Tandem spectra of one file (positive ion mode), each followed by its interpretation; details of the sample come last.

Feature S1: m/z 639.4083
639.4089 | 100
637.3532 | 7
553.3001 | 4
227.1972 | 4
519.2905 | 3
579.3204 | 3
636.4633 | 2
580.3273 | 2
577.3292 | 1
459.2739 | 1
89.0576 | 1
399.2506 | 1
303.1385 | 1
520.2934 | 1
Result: Ion formula C33H60NaO10+; adduct and structure open. This ion alone may not settle the call. Elutes at 6.5 min.

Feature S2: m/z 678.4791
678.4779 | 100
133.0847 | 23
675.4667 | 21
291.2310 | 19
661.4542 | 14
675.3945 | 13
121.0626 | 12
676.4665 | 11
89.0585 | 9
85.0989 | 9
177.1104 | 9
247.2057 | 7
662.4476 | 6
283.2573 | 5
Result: Ion formula C35H68NO11+; adduct and structure open. This scan alone may not settle the call. Elutes at 6.5 min.

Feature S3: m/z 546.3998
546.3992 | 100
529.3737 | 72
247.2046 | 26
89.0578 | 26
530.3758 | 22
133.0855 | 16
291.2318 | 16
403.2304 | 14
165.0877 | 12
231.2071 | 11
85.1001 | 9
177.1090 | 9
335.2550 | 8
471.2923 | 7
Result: Tentatively CCCCCCCCCc1ccc(OCCOCCOCCOCCOCCOCCOCCO)cc1 or a related isomer (C29H52O8, [M+NH4]+). This scan alone may not settle the call. Elutes at 6.5 min.
Annotated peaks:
85.1001: C6H13+
247.2046: C17H27O+
291.2318: C19H31O2+
403.2304: C20H35O8+
529.3737: C29H53O8+ loss of NH3
546.3992: C29H56NO8+ precursor
Possible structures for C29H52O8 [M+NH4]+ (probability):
CCCCCCCCCc1ccc(OCCOCCOCCOCCOCCOCCOCCO)cc1, p=38%
CCCCCCC(C)(C)c1ccc(OCCOCCOCCOCCOCCOCCOCCO)cc1, p=27%
CCC(C)CCC(CC)c1ccc(OCCOCCOCCOCCOCCOCCOCCO)cc1, p=3%
other, p=32%

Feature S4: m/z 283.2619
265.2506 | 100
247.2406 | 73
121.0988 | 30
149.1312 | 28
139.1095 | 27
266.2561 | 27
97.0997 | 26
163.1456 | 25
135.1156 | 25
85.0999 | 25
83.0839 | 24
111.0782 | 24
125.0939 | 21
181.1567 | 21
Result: Ion formula C18H35O2+; adduct and structure open. This scan alone may not settle the call. Much of the strong signal is not assigned to this ion. Elutes at 6.5 min.

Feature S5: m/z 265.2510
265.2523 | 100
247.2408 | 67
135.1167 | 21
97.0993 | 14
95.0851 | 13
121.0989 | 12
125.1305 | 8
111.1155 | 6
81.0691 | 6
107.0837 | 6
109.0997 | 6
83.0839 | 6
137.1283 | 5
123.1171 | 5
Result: Ion formula C18H33O+; adduct and structure open. This scan alone may not settle the call. Elutes at 6.5 min.
Annotated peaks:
81.0691: C6H9+
95.0851: C7H11+
123.1171: C9H15+
135.1167: C10H15+
247.2408: C18H31+ loss of H2O
265.2523: C18H33O+ precursor

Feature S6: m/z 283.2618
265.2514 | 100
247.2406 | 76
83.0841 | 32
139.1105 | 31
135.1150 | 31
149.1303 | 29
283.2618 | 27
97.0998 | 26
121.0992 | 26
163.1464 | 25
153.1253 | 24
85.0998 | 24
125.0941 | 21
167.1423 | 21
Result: Ion formula C18H35O2+; adduct and structure open. This scan alone may not settle the call. Elutes at 6.5 min.

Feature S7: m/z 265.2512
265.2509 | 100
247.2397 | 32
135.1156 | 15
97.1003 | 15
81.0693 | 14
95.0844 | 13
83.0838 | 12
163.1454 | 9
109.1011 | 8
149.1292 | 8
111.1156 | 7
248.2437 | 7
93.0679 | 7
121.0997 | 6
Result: Ion formula C18H33O+; adduct and structure open. This scan alone may not settle the call. Elutes at 6.5 min.

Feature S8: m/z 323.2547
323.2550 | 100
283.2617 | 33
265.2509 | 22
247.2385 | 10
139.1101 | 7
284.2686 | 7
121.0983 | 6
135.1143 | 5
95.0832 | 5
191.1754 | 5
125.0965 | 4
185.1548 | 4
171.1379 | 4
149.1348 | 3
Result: Tentative composition C18H36NaO3+. Elutes at 6.5 min.
Annotated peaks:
125.0965: C8H13O+
171.1379: C10H19O2+
283.2617: C18H35O2+ loss of HNaO
323.2550: C18H36NaO3+ precursor

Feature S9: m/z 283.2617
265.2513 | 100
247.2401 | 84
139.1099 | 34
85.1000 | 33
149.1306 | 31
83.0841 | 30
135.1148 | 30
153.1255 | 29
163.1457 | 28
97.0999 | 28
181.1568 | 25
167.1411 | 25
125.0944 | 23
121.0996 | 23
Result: Ion formula C18H35O2+; adduct and structure open. This scan alone may not settle the call. Much of the strong signal is not assigned to this ion. Elutes at 6.5 min.

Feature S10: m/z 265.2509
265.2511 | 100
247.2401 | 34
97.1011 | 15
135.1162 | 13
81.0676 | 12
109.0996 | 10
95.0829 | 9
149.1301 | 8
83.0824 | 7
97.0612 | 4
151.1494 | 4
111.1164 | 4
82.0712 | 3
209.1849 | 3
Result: Ion formula C18H33O+; adduct and structure open. This scan alone may not settle the call. Elutes at 6.6 min.
Annotated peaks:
97.1011: C7H13+
111.1164: C8H15+
135.1162: C10H15+
247.2401: C18H31+ loss of H2O
265.2511: C18H33O+ precursor

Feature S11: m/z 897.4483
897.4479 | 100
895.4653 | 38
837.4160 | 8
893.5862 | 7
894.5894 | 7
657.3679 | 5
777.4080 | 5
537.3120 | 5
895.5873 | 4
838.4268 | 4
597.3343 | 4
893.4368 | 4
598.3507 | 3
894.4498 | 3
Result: Tentative composition C43H70NaO18+. This scan alone may not settle the call. Elutes at 6.6 min.

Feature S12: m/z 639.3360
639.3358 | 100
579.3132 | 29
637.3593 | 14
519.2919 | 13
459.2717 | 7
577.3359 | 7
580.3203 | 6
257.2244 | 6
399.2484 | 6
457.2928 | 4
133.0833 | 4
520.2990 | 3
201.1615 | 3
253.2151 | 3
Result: Tentative composition C31H52NaO12+. This scan alone may not settle the call. Elutes at 6.6 min.
Annotated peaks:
253.2151: C16H29O2+
399.2484: C23H36NaO4+
459.2717: C25H40NaO6+
577.3359: C30H50NaO9+ loss of CH2O3
579.3132: C29H48NaO10+ loss of C2H4O2
639.3358: C31H52NaO12+ precursor

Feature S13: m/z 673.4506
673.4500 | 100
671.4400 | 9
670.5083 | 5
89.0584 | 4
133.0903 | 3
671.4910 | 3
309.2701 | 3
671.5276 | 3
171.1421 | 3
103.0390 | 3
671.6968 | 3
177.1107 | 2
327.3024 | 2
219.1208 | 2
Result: Tentative composition C36H65O11+. Elutes at 6.6 min.

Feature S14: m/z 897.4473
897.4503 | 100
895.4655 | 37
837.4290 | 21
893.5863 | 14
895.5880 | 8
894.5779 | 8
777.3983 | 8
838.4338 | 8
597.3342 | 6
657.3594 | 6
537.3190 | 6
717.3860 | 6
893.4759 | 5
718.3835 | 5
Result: Mass differences fit C6H12O6 to 717.3860. Elutes at 6.6 min.

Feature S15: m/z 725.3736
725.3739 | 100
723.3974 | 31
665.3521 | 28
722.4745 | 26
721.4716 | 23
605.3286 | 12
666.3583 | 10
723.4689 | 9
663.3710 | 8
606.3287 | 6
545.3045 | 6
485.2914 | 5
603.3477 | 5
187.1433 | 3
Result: Tentative composition C35H58NaO14+. This scan alone may not settle the call. Elutes at 6.6 min.

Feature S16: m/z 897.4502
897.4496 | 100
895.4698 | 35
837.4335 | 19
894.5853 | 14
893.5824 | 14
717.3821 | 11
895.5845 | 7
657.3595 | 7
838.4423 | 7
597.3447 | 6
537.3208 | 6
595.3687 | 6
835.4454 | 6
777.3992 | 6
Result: Tentative composition C43H70NaO18+. This scan alone may not settle the call. Elutes at 6.6 min.

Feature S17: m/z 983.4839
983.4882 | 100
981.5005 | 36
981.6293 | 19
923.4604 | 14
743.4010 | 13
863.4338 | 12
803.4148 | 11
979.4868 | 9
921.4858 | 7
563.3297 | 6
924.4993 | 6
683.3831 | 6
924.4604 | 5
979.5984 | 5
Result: Mass differences fit C2H4O2 to 923.4604, C6H12O6 to 803.4148. Elutes at 6.6 min.

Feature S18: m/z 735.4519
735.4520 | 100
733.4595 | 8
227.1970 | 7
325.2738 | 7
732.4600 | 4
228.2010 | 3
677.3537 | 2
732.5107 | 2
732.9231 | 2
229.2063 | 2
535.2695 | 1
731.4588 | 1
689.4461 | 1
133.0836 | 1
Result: Tentative composition C35H68NaO14+. This ion alone may not settle the call. Elutes at 6.7 min.

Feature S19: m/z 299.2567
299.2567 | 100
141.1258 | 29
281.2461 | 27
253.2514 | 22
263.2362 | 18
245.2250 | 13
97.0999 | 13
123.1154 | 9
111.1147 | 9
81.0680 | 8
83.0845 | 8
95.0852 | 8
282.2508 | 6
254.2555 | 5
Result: Ion formula C18H35O3+; adduct and structure open. This scan alone may not settle the call. Elutes at 6.7 min.

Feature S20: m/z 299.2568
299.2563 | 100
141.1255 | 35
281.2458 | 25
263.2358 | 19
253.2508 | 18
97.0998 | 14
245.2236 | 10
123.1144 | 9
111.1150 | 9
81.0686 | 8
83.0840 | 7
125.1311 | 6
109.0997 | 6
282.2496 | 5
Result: Ion formula C18H35O3+; adduct and structure open. This scan alone may not settle the call. Elutes at 6.7 min.

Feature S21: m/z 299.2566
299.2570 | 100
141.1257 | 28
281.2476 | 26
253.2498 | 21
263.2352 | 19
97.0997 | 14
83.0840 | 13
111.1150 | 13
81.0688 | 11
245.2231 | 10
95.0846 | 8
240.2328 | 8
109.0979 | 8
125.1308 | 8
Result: Ion formula C18H35O3+; adduct and structure open. This scan alone may not settle the call. Elutes at 6.7 min.

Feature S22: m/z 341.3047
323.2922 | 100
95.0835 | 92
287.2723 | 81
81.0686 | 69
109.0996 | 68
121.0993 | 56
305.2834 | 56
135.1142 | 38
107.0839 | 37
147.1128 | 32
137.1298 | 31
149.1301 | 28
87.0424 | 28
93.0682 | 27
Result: Ion formula C21H41O3+; adduct and structure open. This scan alone may not settle the call. Much of the strong signal is not assigned to this ion. Elutes at 6.7 min.

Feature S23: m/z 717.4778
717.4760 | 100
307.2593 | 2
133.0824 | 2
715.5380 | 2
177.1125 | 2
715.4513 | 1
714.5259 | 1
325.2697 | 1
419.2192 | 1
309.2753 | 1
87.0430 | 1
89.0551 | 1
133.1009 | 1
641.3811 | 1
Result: Tentative composition C38H69O12+. This scan alone may not settle the call. Elutes at 6.7 min.

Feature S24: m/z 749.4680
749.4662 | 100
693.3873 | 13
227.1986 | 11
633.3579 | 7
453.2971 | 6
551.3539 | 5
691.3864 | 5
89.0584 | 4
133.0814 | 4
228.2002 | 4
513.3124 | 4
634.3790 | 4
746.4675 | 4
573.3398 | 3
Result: Ion formula C36H70NaO14+; adduct and structure open. This ion alone may not settle the call. Elutes at 6.8 min.

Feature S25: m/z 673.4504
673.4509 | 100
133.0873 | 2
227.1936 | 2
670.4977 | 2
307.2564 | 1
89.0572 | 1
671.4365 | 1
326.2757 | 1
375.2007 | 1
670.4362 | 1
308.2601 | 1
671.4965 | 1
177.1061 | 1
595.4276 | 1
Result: Tentative composition C36H65O11+. This scan alone may not settle the call. Elutes at 6.8 min.

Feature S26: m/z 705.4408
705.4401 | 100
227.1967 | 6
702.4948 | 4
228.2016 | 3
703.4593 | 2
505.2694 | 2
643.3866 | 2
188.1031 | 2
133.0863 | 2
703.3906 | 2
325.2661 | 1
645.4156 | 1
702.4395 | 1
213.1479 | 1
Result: Ion formula C34H66NaO13+; adduct and structure open. This scan alone may not settle the call. Elutes at 6.8 min.

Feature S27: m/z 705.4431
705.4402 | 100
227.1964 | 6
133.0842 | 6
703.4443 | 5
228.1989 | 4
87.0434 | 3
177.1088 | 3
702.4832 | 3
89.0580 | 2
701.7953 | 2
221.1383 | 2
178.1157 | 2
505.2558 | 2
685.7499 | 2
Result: Ion formula C34H66NaO13+; adduct and structure open. This scan alone may not settle the call. Elutes at 6.8 min.

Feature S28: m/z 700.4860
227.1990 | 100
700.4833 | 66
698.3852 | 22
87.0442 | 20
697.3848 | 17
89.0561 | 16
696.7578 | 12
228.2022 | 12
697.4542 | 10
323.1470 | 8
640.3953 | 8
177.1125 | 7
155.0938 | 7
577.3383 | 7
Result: Tentatively CCCCCCCCCCCC(=O)OCCOCCOCCOCCOCCOCCOCCOCCOCCOCCOC(C)=O or a related isomer (C34H66O13, [M+NH4]+). This scan alone may not settle the call. Elutes at 6.8 min.
Annotated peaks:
87.0442: C4H7O2+
227.1990: C14H27O2+
323.1470: C17H23O6+
700.4833: C34H70NO13+ precursor
Possible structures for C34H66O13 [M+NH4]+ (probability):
CCCCCCCCCCCC(=O)OCCOCCOCCOCCOCCOCCOCCOCCOCCOCCOC(C)=O, p=69%
CCCCCCCCCCCC(=O)OCCOCCOCCOCCOCCOCCOCCOCCOCCOCCC(=O)OC, p=3%
other, p=28%

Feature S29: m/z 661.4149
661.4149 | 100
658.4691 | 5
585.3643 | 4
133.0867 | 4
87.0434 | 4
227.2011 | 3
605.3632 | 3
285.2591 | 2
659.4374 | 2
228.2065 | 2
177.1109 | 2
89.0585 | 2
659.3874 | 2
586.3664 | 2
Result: Ion formula C32H62NaO12+; adduct and structure open. This scan alone may not settle the call. Elutes at 6.8 min.

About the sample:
Sample origin: Homo sapiens
Acquired on: maXis
Study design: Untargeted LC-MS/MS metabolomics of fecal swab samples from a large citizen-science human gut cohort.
Clinical group: healthy
Material: feces
Extract: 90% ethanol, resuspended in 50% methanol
Project: AmericanGut3K dataset
Accession: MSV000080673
